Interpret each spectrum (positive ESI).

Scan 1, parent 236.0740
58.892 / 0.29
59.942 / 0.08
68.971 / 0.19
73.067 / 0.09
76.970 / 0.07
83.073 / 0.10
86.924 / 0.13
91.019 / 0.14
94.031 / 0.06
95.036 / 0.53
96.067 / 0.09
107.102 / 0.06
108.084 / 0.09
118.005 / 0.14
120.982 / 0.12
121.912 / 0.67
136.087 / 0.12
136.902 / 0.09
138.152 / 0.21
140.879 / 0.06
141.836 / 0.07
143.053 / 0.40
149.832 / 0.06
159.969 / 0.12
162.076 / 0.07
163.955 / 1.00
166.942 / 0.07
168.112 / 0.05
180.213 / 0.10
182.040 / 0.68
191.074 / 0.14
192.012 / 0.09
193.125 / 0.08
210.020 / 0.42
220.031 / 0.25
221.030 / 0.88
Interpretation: The ion is C12H14NO2S+. A better scan would help confirm this. Much of the strong signal is not assigned to this ion. Retention 184 s.

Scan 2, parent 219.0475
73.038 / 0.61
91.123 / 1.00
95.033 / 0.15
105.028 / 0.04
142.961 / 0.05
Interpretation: Ion formula probably C12H11O2S+. Another ion of the same compound would help confirm this. Much of the strong signal is not assigned to this ion. Retention 184 s.

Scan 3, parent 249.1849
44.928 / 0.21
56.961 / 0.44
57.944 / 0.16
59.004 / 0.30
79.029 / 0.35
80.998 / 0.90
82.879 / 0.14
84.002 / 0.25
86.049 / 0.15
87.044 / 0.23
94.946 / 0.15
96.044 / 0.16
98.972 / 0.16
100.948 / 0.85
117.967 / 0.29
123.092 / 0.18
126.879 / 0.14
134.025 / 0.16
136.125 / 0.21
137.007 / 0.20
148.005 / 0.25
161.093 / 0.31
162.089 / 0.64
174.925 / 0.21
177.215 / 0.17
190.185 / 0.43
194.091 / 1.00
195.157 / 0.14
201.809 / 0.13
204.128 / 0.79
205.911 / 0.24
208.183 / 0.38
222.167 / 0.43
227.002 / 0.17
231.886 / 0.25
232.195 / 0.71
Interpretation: Not annotated. Retention 184 s.

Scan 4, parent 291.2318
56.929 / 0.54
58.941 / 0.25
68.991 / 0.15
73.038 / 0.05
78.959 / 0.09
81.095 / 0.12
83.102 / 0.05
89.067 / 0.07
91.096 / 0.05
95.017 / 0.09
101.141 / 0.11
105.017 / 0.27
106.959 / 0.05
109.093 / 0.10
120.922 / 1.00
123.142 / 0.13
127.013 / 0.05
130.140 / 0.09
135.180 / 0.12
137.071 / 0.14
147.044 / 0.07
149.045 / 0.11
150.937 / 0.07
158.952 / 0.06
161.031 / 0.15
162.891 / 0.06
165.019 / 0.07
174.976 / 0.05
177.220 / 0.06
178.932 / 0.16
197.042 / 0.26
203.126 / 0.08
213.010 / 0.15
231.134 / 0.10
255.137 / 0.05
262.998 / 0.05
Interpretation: Ion formula probably C19H31O2+. Much of the strong signal is not assigned to this ion. Retention 184 s.

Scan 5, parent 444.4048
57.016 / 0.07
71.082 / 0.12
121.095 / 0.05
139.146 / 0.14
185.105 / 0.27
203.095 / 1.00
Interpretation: Ion formula probably C26H54NO4+. Retention 185 s.

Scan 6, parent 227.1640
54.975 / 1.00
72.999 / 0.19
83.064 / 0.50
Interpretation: The ion is C13H23O3+. A better scan would help confirm this. Much of the strong signal is not assigned to this ion. Retention 185 s.

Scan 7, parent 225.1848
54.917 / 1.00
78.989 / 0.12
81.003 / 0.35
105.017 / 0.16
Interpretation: The ion is C14H25O2+. A better scan would help confirm this. Much of the strong signal is not assigned to this ion. Retention 185 s.

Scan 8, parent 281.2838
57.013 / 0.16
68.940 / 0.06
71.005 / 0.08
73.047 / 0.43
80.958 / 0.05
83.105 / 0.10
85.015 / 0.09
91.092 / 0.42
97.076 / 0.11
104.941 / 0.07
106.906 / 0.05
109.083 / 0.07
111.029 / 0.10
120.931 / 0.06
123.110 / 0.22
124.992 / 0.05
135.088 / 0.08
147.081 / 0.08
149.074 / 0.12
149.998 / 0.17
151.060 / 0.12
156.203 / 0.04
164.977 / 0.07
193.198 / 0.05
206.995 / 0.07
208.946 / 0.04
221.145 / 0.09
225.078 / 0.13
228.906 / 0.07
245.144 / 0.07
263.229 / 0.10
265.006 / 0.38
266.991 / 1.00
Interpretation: Not annotated. Retention 185 s.

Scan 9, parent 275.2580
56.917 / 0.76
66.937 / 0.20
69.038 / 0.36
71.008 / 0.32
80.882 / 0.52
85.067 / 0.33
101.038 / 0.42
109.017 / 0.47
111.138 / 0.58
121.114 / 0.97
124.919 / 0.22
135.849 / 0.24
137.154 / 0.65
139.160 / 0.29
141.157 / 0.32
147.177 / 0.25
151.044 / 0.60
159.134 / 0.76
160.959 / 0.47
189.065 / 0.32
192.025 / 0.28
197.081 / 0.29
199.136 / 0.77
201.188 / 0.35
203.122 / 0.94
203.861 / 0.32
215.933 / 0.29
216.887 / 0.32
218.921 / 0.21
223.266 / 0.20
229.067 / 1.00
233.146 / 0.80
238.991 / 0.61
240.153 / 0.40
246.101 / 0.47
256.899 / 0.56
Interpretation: Unknown. Retention 185 s.

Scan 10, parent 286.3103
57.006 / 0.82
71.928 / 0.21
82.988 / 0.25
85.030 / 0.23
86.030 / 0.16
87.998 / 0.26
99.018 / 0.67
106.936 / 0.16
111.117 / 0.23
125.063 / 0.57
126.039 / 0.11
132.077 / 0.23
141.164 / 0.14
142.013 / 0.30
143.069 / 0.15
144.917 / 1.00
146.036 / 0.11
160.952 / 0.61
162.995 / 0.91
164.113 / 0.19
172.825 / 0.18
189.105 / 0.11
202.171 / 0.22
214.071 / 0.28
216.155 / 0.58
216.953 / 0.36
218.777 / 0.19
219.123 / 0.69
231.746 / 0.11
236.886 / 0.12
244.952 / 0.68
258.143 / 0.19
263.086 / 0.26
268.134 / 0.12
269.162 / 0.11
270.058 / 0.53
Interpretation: Ion formula probably C18H40NO+. Much of the strong signal is not assigned to this ion. Retention 185 s.

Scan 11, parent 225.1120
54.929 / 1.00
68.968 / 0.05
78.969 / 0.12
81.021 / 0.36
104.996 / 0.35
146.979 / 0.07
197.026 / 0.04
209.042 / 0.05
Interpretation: The ion is C12H17O4+. A better scan would help confirm this. Retention 186 s.

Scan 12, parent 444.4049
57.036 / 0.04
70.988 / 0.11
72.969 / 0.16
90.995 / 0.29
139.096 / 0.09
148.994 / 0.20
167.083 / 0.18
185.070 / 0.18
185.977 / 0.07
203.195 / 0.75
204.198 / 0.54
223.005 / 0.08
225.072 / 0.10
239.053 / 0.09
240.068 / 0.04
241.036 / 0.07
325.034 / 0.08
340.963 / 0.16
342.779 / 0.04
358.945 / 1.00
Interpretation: Ion formula probably C26H54NO4+. Much of the strong signal is not assigned to this ion. Retention 186 s.

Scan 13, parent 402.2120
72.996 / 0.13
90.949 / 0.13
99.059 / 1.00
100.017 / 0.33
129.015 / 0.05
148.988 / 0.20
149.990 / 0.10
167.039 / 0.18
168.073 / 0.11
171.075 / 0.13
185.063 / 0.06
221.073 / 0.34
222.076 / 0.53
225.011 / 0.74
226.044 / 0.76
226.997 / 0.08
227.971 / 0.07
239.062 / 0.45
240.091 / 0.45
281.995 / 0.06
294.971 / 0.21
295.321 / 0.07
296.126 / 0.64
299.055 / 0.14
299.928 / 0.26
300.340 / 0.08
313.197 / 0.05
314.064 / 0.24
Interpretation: Likely siloxane background ion. A better scan would help confirm this. Confidence 0.93. Retention 186 s.

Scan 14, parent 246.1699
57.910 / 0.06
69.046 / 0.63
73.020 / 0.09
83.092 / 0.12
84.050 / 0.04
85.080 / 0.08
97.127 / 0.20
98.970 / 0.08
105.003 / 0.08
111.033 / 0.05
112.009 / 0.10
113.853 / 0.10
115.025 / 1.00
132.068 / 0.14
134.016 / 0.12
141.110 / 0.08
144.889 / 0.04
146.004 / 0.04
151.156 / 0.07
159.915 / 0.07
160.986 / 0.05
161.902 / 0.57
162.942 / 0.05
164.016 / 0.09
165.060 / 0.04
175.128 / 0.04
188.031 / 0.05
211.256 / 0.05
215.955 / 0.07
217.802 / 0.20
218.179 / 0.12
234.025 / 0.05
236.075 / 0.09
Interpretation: Ion formula probably C12H24NO4+. Much of the strong signal is not assigned to this ion. Retention 186 s.

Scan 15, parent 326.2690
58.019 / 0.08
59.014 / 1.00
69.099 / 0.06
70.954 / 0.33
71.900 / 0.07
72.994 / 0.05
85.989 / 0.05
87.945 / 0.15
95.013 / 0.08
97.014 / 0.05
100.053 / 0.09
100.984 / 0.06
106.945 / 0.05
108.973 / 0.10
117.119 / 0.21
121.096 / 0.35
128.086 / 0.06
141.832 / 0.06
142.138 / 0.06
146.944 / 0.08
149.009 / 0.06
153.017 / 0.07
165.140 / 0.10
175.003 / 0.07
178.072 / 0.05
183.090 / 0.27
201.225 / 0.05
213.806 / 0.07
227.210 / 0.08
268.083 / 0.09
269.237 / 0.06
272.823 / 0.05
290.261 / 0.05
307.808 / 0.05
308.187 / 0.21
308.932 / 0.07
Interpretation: Ion formula probably C19H36NO3+. A better scan would help confirm this. Retention 186 s.

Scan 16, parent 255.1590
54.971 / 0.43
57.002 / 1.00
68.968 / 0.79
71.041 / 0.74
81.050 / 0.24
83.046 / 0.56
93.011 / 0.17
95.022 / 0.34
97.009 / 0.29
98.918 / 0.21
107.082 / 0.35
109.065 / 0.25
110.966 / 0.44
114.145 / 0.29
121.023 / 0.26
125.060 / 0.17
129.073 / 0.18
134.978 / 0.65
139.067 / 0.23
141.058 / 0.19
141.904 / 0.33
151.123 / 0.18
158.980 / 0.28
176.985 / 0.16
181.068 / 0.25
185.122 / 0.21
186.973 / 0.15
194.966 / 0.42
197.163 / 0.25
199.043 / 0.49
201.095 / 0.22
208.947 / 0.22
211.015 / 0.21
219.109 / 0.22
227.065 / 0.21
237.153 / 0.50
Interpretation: Ion formula probably C14H23O4+. Another ion of the same compound would help confirm this. Much of the strong signal is not assigned to this ion. Retention 186 s.

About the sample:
Species: Homo sapiens
MS platform: Orbitrap Eclipse
Study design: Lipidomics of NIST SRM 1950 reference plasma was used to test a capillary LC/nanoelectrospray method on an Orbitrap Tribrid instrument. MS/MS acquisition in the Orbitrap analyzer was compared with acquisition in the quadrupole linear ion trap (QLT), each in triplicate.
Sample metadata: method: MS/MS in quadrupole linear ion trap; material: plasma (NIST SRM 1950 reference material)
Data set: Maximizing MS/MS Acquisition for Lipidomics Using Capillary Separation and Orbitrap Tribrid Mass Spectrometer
Keywords: lipidomics, nanoLC, tribrid instrument
MassIVE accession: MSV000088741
